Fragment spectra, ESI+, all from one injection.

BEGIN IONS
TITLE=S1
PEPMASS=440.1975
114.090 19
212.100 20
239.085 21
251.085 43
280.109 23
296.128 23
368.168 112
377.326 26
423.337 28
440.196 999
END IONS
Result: Candidate ion formulas, none certain: C24H30N3O3S+, score 0.10. Elutes at 0.4 min.

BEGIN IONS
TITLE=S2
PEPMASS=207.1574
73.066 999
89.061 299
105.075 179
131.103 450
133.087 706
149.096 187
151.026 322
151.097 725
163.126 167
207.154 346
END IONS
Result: Candidate ion formulas, none certain: C10H23O4+, score 0.34. Elutes at 0.5 min.

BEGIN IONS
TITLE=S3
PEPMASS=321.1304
103.128 22
135.112 6
149.020 13 C6H6NaO3+
149.059 177 C9H9O2+
152.112 7
200.968 77
218.982 41
321.129 999 C15H22NaO6+ precursor
END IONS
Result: Tentatively 2-[2-[2-(2-hydroxyethoxy)ethoxy]ethoxy]ethyl benzoate, O=C(OCCOCCOCCOCCO)c1ccccc1 (C15H22O6, [M+Na]+). Class: Benzene and substituted derivatives. This scan alone may not settle the call. Elutes at 0.7 min.
Ranked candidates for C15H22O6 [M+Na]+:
- 0.67 2-[2-[2-(2-hydroxyethoxy)ethoxy]ethoxy]ethyl benzoate, O=C(OCCOCCOCCOCCO)c1ccccc1
- 0.33 not listed

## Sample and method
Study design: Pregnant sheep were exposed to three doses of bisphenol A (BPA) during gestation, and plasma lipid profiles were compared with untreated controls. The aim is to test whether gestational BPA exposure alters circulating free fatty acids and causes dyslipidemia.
Sample metadata: material: lipid standards; run type: standard
Study: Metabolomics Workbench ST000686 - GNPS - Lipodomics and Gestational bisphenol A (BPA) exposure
